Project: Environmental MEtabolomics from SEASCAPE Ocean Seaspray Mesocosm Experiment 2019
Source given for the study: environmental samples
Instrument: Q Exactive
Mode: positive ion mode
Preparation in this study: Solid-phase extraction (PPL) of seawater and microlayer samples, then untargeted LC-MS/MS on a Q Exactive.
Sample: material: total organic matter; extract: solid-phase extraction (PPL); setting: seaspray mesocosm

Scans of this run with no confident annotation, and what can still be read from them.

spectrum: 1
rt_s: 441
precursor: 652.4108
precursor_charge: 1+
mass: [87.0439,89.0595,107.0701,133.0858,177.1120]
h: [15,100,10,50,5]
annotation: ["C4H7O2+","C4H9O2+","C4H11O3+","C6H13O3+","C8H17O4+"]
Assignment: Likely HO-PEG14-OH, OCCOCCOCCOCCOCCOCCOCCOCCOCCOCCOCCOCCOCCOCCO (C28H58O15, [M+NH4]+).
Ranked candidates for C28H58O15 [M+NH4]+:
  HO-PEG14-OH, OCCOCCOCCOCCOCCOCCOCCOCCOCCOCCOCCOCCOCCOCCO (0.86)
  something else (0.14)

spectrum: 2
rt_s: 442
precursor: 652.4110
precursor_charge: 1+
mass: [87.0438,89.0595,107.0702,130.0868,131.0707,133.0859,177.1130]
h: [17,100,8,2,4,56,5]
annotation: ["C4H7O2+","C4H9O2+","C4H11O3+",null,null,"C6H13O3+","C8H17O4+"]
Assignment: Likely HO-PEG14-OH, OCCOCCOCCOCCOCCOCCOCCOCCOCCOCCOCCOCCOCCOCCO (C28H58O15, [M+NH4]+). Likely class: Organooxygen compounds.
Ranked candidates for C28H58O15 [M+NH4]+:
  HO-PEG14-OH, OCCOCCOCCOCCOCCOCCOCCOCCOCCOCCOCCOCCOCCOCCO (0.86)
  something else (0.14)

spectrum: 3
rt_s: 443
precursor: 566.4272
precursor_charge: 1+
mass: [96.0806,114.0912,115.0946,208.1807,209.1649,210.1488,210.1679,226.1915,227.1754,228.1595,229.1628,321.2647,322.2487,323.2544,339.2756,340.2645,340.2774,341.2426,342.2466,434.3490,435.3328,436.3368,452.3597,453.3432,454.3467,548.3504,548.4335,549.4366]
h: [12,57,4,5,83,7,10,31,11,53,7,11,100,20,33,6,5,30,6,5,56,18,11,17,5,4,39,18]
annotation: ["C6H10N+","C6H12NO+",null,"C12H22N3+","C12H21N2O+","C12H20NO2+",null,"C12H24N3O+","C12H23N2O2+","C12H22NO3+",null,"C18H33N4O+","C18H32N3O2+",null,"C18H35N4O2+",null,null,"C18H33N2O4+",null,"C24H44N5O2+ (loss of C6H12O3)","C24H43N4O3+ (loss of C6H13NO2)",null,"C24H46N5O3+ (loss of C6H10O2)","C24H45N4O4+ (loss of C6H11NO)",null,null,null,null]
Assignment: Best ion formula, uncertain: C30H56N5O5+.
Ranked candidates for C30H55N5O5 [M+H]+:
  O=C1CCCCCNC(=O)CCCCCNC(=O)CCCCCNC(=O)CCCCCNC(=O)CCCCCN1 (0.11)
  N#CCCCCCNC(=O)CCCCCNC(=O)CCCCCNC(=O)CCCCCNC(=O)CCCCCO (in silico) (0.07)
  something else (0.82)

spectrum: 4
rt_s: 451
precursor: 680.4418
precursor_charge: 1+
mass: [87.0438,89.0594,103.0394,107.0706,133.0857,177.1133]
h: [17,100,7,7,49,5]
annotation: ["C4H7O2+","C4H9O2+","C4H7O3+","C4H11O3+","C6H13O3+",null]
Assignment: C30H66NO15+; most likely C30H62O15 as [M+NH4]+. No structure assigned. Likely class: Organooxygen compounds.
Ranked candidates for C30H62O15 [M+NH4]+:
  CCOCCOCCOCCOCCOCCOCCOCCOCCOCCOCCOCCOCCOCCOCCO (0.43)
  OCCOCCOCCOCCOCCOCCOCCCCOCCOCCOCCOCCOCCOCCOCCO (0.17)
  something else (0.40)

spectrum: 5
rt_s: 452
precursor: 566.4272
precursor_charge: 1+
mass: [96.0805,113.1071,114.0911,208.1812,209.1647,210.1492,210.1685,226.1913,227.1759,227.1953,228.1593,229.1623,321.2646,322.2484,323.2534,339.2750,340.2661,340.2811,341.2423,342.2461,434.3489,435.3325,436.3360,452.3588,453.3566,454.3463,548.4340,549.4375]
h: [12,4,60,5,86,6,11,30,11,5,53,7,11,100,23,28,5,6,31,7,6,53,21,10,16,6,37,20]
annotation: ["C6H10N+","C6H13N2+","C6H12NO+","C12H22N3+","C12H21N2O+","C12H20NO2+",null,"C12H24N3O+","C12H23N2O2+",null,"C12H22NO3+",null,"C18H33N4O+","C18H32N3O2+",null,"C18H35N4O2+",null,null,"C18H33N2O4+",null,"C24H44N5O2+ (loss of C6H12O3)","C24H43N4O3+ (loss of C6H13NO2)",null,"C24H46N5O3+ (loss of C6H10O2)","C27H49O5+ (loss of C3H7N5)",null,null,null]
Assignment: Best ion formula, uncertain: C30H56N5O5+.
Ranked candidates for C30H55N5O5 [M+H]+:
  O=C1CCCCCNC(=O)CCCCCNC(=O)CCCCCNC(=O)CCCCCNC(=O)CCCCCN1 (0.11)
  N#CCCCCCNC(=O)CCCCCNC(=O)CCCCCNC(=O)CCCCCNC(=O)CCCCCO (in silico) (0.07)
  something else (0.82)

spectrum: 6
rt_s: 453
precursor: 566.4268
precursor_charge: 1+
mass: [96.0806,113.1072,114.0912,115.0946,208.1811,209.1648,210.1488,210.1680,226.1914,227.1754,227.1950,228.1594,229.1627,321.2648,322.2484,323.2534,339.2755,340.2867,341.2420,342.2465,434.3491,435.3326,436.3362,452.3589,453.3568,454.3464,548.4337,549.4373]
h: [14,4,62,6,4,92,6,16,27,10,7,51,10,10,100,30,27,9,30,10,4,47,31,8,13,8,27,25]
annotation: ["C6H10N+",null,"C6H12NO+",null,"C12H22N3+","C12H21N2O+","C12H20NO2+",null,"C12H24N3O+","C12H23N2O2+",null,"C12H22NO3+",null,"C18H33N4O+","C18H32N3O2+",null,"C18H35N4O2+",null,"C16H31N5O3+•",null,null,"C24H43N4O3+ (loss of C6H13NO2)",null,"C24H46N5O3+ (loss of C6H10O2)","C27H49O5+ (loss of C3H7N5)",null,null,null]
Assignment: Best ion formula, uncertain: C30H56N5O5+.
Ranked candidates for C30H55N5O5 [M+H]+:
  O=C1CCCCCNC(=O)CCCCCNC(=O)CCCCCNC(=O)CCCCCNC(=O)CCCCCN1 (0.11)
  N#CCCCCCNC(=O)CCCCCNC(=O)CCCCCNC(=O)CCCCCNC(=O)CCCCCO (in silico) (0.07)
  something else (0.82)

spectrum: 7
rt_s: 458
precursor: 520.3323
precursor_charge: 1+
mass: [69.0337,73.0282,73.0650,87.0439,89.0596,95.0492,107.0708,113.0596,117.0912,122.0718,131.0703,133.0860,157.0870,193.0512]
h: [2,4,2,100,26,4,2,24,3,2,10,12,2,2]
annotation: [null,null,null,"C4H7O2+","C4H9O2+","C6H7O+",null,"C6H9O2+",null,null,"C6H11O3+","C6H13O3+",null,null]
Assignment: Likely undecaethylene glycol, OCCOCCOCCOCCOCCOCCOCCOCCOCCOCCOCCO (C22H46O12, [M+NH4]+).
Ranked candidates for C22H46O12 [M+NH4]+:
  undecaethylene glycol, OCCOCCOCCOCCOCCOCCOCCOCCOCCOCCOCCO (0.70)
  something else (0.30)

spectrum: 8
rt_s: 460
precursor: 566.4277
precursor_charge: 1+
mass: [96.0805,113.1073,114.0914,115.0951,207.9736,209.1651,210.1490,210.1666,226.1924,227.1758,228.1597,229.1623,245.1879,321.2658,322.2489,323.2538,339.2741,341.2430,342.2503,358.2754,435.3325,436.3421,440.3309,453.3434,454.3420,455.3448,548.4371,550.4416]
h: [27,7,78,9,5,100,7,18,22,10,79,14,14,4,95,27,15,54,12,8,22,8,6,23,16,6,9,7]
annotation: ["C6H10N+","C6H13N2+","C6H12NO+",null,null,"C12H21N2O+","C12H20NO2+",null,null,"C12H23N2O2+","C12H22NO3+",null,"C15H23N3+•",null,"C18H32N3O2+",null,null,"C18H33N2O4+","C16H32N5O3+",null,"C24H43N4O3+ (loss of C6H13NO2)",null,null,"C24H45N4O4+ (loss of C6H11NO)","C28H44N3O2+ (loss of C2H12N2O3)",null,null,null]
Assignment: Best ion formula, uncertain: C30H56N5O5+.
Ranked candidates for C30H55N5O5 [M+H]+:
  O=C1CCCCCNC(=O)CCCCCNC(=O)CCCCCNC(=O)CCCCCNC(=O)CCCCCN1 (0.11)
  N#CCCCCCNC(=O)CCCCCNC(=O)CCCCCNC(=O)CCCCCNC(=O)CCCCCO (in silico) (0.07)
  something else (0.82)

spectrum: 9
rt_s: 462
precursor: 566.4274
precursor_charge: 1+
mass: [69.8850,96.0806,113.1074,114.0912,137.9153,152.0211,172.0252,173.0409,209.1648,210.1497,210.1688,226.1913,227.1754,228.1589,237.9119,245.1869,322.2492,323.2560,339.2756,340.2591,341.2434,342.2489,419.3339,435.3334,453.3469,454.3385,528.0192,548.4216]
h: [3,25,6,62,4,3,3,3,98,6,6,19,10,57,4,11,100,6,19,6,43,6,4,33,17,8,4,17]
annotation: [null,"C6H10N+","C6H13N2+","C6H12NO+",null,null,null,null,"C12H21N2O+","C12H20NO2+",null,"C12H24N3O+","C12H23N2O2+","C12H22NO3+",null,null,"C18H32N3O2+",null,"C18H35N4O2+","C18H34N3O3+","C18H33N2O4+",null,null,"C24H43N4O3+ (loss of C6H13NO2)","C29H45N2O2+ (loss of CH11N3O3)","C23H44N5O4+ (loss of C7H12O)",null,null]
Assignment: Best ion formula, uncertain: C30H56N5O5+.
Ranked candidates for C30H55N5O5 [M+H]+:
  O=C1CCCCCNC(=O)CCCCCNC(=O)CCCCCNC(=O)CCCCCNC(=O)CCCCCN1 (0.11)
  N#CCCCCCNC(=O)CCCCCNC(=O)CCCCCNC(=O)CCCCCNC(=O)CCCCCO (in silico) (0.07)
  something else (0.82)

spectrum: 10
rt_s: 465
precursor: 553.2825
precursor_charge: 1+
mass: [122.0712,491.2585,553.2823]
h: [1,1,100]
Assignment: Composition C23H46NaO13+; not identified further. Another ion of the same compound would help confirm this.

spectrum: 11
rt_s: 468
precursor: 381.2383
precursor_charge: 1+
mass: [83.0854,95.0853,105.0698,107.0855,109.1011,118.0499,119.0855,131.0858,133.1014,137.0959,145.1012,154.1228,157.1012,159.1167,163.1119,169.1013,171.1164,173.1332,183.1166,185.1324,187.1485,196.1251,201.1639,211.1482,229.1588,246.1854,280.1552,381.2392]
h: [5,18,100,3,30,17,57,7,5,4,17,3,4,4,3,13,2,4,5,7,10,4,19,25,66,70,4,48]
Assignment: Tentative formulas, best first: C20H33N2O5+ 0.73. If right, neutral C20H32N2O5, [M+H]+. If C20H33N2O5+: fragments: 246.1854 C16H24NO+, 229.1588 C16H21O+, 201.1639 C15H21+, 187.1485 C14H19+, 185.1324 C14H17+, 183.1166 C14H15+, 169.1013 C13H13+, 157.1012 C12H13+, 145.1012 C11H13+, 133.1014 C10H13+, 131.0858 C10H11+, 119.0855 C9H11+, 118.0499 C4H8NO3+, 109.1011 C8H13+, 105.0698 C8H9+, 95.0853 C7H11+, 83.0854 C6H11+. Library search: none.

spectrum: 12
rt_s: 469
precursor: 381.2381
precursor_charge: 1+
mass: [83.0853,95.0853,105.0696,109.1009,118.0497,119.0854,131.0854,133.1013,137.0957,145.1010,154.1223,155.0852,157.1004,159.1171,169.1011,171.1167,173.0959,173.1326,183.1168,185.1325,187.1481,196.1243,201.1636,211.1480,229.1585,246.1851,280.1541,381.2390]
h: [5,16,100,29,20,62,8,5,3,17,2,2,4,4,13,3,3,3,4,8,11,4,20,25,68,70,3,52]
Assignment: Tentative formulas, best first: C20H33N2O5+ 0.72. If right, neutral C20H32N2O5, [M+H]+. If C20H33N2O5+: peaks explained: 246.1851 C16H24NO+, 229.1585 C16H21O+, 201.1636 C15H21+, 187.1481 C14H19+, 185.1325 C14H17+, 169.1011 C13H13+, 159.1171 C12H15+, 157.1004 C12H13+, 145.1010 C11H13+, 133.1013 C10H13+, 131.0854 C10H11+, 119.0854 C9H11+, 118.0497 C4H8NO3+, 109.1009 C8H13+, 105.0696 C8H9+, 95.0853 C7H11+, 83.0853 C6H11+. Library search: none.

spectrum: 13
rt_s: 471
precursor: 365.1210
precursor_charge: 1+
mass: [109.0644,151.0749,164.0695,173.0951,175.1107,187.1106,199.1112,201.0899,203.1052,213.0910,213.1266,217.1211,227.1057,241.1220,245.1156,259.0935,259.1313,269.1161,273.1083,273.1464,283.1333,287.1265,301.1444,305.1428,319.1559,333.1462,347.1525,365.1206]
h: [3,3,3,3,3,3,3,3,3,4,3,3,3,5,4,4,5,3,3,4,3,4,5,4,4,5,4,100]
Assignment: Best ion formula, uncertain: C16H22NaO8+. A better scan would help confirm this.

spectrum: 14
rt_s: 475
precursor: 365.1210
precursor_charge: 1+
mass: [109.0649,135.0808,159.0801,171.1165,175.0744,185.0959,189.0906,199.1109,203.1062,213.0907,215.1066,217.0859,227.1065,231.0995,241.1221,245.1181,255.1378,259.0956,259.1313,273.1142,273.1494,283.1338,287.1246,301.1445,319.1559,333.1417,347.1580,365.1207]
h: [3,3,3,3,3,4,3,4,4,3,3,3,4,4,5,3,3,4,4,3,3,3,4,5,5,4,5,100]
annotation: ["C7H9O+","C9H11O+","C11H11O+","C13H15+ (loss of C3H7NaO8)","C11H11O2+ (loss of C5H11NaO6)","C13H13O+ (loss of C3H9NaO7)","C12H13O2+ (loss of C4H9NaO6)","C14H15O+ (loss of C2H7NaO7)","C13H15O2+ (loss of C3H7NaO6)","C14H13O2+ (loss of C2H9NaO6)","C14H15O2+ (loss of C2H7NaO6)","C13H13O3+ (loss of C3H9NaO5)","C15H15O2+ (loss of CH7NaO6)","C12H16NaO3+ (loss of C4H6O5)",null,null,null,"C15H15O4+ (loss of CH7NaO4)",null,null,null,null,"C15H20NaO4+ (loss of CH2O4)",null,null,null,null,"C16H22NaO8+ precursor"]
Assignment: C16H22NaO8+; most likely C16H22O8 as [M+Na]+. No structure assigned. Another ion of the same compound would help confirm this.

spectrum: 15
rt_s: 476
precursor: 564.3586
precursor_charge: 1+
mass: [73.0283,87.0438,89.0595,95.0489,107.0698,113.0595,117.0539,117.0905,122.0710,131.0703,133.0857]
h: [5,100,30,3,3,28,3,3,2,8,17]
annotation: ["C3H5O2+","C4H7O2+","C4H9O2+",null,null,"C6H9O2+",null,null,null,"C6H11O3+","C6H13O3+"]
Assignment: Likely dodecaethylene glycol, OCCOCCOCCOCCOCCOCCOCCOCCOCCOCCOCCOCCO (C24H50O13, [M+NH4]+).
Ranked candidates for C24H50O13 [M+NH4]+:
  dodecaethylene glycol, OCCOCCOCCOCCOCCOCCOCCOCCOCCOCCOCCOCCO (0.86)
  something else (0.14)

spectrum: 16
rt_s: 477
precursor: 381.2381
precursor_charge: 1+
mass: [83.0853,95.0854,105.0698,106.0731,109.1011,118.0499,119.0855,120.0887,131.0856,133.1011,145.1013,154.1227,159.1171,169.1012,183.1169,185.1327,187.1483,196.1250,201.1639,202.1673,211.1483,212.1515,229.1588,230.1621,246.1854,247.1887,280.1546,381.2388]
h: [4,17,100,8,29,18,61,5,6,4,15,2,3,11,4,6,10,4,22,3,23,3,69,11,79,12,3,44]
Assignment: Tentative formulas, best first: C20H33N2O5+ 0.65. If right, neutral C20H32N2O5, [M+H]+. If C20H33N2O5+: assigned ions: 246.1854 C16H24NO+, 229.1588 C16H21O+, 201.1639 C15H21+, 187.1483 C14H19+, 185.1327 C14H17+, 169.1012 C13H13+, 145.1013 C11H13+, 133.1011 C10H13+, 131.0856 C10H11+, 119.0855 C9H11+, 118.0499 C4H8NO3+, 109.1011 C8H13+, 105.0698 C8H9+, 95.0854 C7H11+, 83.0853 C6H11+. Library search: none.

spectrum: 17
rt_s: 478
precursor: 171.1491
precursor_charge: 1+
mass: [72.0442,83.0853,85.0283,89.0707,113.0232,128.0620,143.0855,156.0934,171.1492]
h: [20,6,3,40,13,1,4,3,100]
annotation: ["C3H6NO+ (loss of C6H13N)","C6H11+ (loss of C3H8N2O)",null,"C3H9N2O+ (loss of C6H10)",null,null,null,null,"C9H19N2O+ precursor"]
Assignment: C9H19N2O+; most likely C9H18N2O as [M+H]+. No structure assigned.
Ranked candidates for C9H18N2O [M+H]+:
  3-Cyclohexyl-1,1-dimethylurea, CN(C)C(=O)NC1CCCCC1 (0.27)
  something else (0.73)

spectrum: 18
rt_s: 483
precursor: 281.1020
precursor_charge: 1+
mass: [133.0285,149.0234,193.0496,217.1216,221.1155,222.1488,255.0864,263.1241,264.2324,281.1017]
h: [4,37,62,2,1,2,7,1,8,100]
annotation: ["C8H5O2+ (loss of C6H12O4)","C8H5O3+ (loss of C6H12O3)","C10H9O4+ (loss of C4H8O2)",null,null,null,"C12H15O6+ (loss of C2H2)",null,null,"C14H17O6+ precursor"]
Assignment: Best ion formula, uncertain: C14H17O6+.
Ranked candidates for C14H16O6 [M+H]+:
  O=C1OCCOCCOCCOC(=O)c2cccc1c2 (0.26)
  O=C1OCCOCCOCCOC(=O)c2ccccc21 (in silico) (0.03)
  something else (0.71)

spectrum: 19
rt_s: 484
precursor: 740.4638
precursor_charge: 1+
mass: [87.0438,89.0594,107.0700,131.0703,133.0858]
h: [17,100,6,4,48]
annotation: ["C4H7O2+","C4H9O2+","C4H11O3+","C6H11O3+","C6H13O3+"]
Assignment: Likely HO-PEG16-OH, OCCOCCOCCOCCOCCOCCOCCOCCOCCOCCOCCOCCOCCOCCOCCOCCO (C32H66O17, [M+NH4]+). Likely class: Organooxygen compounds.
Ranked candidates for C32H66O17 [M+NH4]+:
  HO-PEG16-OH, OCCOCCOCCOCCOCCOCCOCCOCCOCCOCCOCCOCCOCCOCCOCCOCCO (0.84)
  something else (0.16)
